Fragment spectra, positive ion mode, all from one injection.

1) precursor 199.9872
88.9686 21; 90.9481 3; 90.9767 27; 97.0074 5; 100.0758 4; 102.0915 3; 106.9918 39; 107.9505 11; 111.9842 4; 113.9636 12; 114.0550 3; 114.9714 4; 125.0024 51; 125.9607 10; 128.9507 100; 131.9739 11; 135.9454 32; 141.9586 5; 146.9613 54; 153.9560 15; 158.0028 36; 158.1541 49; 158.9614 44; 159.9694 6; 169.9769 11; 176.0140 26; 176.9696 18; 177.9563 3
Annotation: Probably not a sample metabolite as such: iron adduct ion, FeC5H8N2O3+. (p = 0.93). tR 31 s.

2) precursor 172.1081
83.0606 30 = C4H7N2+ (loss of C3H7NO2); 84.0639 10; 84.0808 9 = C5H10N+ (loss of C2H4N2O2); 85.0761 19 = C4H9N2+ (loss of C3H5NO2); 86.0600 19 = C4H8NO+ (loss of C3H6N2O); 86.0965 57 = C5H12N+ (loss of C2H2N2O2); 88.0393 9 = C3H6NO2+ (loss of C4H8N2); 89.0709 25 = C3H9N2O+ (loss of C4H5NO); 90.0550 57 = C3H8NO2+ (loss of C4H6N2); 98.0601 15 = C5H8NO+ (loss of C2H6N2O); 102.0549 16 = C4H8NO2+ (loss of C3H6N2); 103.0582 13; 109.0759 23 = C6H9N2+ (loss of CH5NO2); 111.0916 29 = C6H11N2+ (loss of CH3NO2); 113.0708 22 = C5H9N2O+ (loss of C2H5NO); 116.0706 100 = C5H10NO2+ (loss of C2H4N2); 122.0192 28; 126.1026 16 = C6H12N3+ (loss of CH2O2); 127.0863 9 = C6H11N2O+ (loss of CH3NO); 129.0656 10 = C5H9N2O2+ (loss of C2H5N); 131.0813 13 = C5H11N2O2+ (loss of C2H3N); 132.0032 13; 132.1017 24 = C6H14NO2+ (loss of CN2); 137.0708 10 = C7H9N2O+ (loss of H2O + NH3); 150.0141 60; 155.0815 37 = C7H11N2O2+ (loss of NH3); 156.1135 10; 172.1082 32 = C7H14N3O2+ precursor
Annotation: C7H14N3O2+; most likely C7H13N3O2 as [M+H]+. No structure assigned. (p = 0.76). tR 14 s.

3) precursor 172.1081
83.0604 5 = C4H7N2+ (loss of C3H7NO2); 85.0763 8 = C4H9N2+ (loss of C3H5NO2); 86.0601 6 = C4H8NO+ (loss of C3H6N2O); 86.0965 56 = C5H12N+ (loss of C2H2N2O2); 89.0709 20 = C3H9N2O+ (loss of C4H5NO); 90.0549 30 = C3H8NO2+ (loss of C4H6N2); 90.9769 18; 97.0080 10; 98.0180 10; 102.0551 5 = C4H8NO2+ (loss of C3H6N2); 109.0764 4 = C6H9N2+ (loss of CH5NO2); 111.0913 6 = C6H11N2+ (loss of CH3NO2); 113.0705 12 = C5H9N2O+ (loss of C2H5NO); 116.0706 34 = C5H10NO2+ (loss of C2H4N2); 120.0238 4; 122.0192 42; 130.0079 6; 130.1587 4; 130.9660 4; 131.0814 5 = C5H11N2O2+ (loss of C2H3N); 132.0035 20; 132.1018 20 = C6H14NO2+ (loss of CN2); 148.0188 4; 148.9767 6; 150.0142 100; 155.0809 14 = C7H11N2O2+ (loss of NH3); 156.1121 5; 172.1081 6 = C7H14N3O2+ precursor
Annotation: Ion formula probably C7H14N3O2+. (p = 0.73). tR 37 s.

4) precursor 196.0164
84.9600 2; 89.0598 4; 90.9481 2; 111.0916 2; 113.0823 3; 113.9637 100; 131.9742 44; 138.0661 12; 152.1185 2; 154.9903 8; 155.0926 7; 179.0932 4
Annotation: Probably not a sample metabolite as such: iron adduct ion, FeC6H10N3O+. (p = 0.50). tR 26 s.

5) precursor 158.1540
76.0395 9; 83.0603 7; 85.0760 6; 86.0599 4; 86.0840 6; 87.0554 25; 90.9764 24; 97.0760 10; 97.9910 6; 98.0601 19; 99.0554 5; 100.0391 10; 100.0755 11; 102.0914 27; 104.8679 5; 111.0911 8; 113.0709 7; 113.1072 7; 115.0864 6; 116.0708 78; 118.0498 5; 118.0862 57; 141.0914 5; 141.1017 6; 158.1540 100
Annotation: Ion formula probably C9H20NO+. Some main peaks are unassigned, so the spectrum may be mixed. tR 43 s.

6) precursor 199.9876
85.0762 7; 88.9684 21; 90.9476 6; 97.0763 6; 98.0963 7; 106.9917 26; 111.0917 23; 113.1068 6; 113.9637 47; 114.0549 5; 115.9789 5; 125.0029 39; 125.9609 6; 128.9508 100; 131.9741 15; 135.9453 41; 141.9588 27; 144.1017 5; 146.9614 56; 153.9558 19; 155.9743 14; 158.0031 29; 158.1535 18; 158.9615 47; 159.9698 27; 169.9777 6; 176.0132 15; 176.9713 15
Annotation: Likely inorganic or metal-containing ion. (p = 0.80). tR 10 s.

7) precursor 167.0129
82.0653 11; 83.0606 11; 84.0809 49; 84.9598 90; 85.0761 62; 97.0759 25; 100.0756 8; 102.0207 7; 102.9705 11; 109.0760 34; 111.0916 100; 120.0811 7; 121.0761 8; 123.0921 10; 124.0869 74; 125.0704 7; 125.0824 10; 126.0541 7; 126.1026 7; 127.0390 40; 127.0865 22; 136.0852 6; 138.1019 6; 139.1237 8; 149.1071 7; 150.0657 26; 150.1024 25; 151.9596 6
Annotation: Probably not a sample metabolite as such: calcium adduct ion, CaC5H7N2O2+. This scan alone may not settle the call. (p = 0.87). tR 17 s.

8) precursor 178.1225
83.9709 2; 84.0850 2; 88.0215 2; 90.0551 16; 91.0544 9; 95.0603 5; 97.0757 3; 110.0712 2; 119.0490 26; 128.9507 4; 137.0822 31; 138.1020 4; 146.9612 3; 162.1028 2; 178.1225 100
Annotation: Ion formula C11H16NO+; adduct and structure open. tR 43 s.

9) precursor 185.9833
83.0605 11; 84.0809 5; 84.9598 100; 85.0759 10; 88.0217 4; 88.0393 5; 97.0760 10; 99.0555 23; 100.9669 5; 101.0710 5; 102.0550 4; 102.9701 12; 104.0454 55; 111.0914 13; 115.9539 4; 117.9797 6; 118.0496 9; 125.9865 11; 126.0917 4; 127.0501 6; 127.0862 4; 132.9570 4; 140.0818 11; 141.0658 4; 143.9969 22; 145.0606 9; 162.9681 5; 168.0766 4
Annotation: Likely inorganic or metal-containing ion. This scan alone may not settle the call. (p = 0.78). tR 15 s.

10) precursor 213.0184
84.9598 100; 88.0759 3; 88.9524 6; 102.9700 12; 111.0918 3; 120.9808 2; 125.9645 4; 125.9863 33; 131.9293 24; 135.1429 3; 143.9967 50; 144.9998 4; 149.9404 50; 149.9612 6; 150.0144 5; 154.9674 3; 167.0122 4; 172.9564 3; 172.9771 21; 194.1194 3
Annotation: Likely inorganic or metal-containing ion. (p = 0.80). tR 22 s.

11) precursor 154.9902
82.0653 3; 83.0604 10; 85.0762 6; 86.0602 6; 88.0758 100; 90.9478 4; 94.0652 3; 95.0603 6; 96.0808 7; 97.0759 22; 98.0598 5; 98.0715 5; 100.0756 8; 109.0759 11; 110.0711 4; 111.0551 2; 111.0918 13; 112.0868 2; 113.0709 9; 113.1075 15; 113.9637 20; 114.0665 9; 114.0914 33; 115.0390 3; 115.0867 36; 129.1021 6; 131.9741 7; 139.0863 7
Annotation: Probably not a sample metabolite as such: iron adduct ion, FeC4H7N2O+. This scan alone may not settle the call. (p = 0.90). tR 16 s.

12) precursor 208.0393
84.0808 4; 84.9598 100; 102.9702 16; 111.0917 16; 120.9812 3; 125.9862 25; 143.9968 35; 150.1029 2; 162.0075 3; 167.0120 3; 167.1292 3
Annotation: Probably not a sample metabolite as such: calcium adduct ion, CaC7H10N3O2+. (p = 0.60). tR 15 s.

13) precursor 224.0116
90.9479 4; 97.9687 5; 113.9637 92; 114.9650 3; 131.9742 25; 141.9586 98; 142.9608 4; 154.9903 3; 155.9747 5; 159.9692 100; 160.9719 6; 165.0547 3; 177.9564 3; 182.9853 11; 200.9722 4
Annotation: Likely inorganic or metal-containing ion. (p = 0.80). tR 9 s.

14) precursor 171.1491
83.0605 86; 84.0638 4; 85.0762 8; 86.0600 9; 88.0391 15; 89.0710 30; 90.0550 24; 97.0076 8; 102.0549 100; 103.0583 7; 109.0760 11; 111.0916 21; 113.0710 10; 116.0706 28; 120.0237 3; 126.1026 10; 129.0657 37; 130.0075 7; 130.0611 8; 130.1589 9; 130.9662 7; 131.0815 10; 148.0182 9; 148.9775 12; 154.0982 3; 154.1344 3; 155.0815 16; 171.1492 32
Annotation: Ion formula probably C9H19N2O+. This spectrum alone may not be enough to confirm it. Some main peaks are unassigned, so the spectrum may be mixed. tR 47 s.

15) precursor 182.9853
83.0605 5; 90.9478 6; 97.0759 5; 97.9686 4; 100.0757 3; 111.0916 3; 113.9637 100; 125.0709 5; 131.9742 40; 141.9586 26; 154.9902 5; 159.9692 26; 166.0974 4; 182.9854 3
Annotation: Likely inorganic or metal-containing ion. (p = 0.80). tR 9 s.

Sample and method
MS platform: Q Exactive
Run type: blank
Method: C18 RP-UHPLC, Q Exactive, positive mode
Keywords: Urine, Plasma, metabolomics
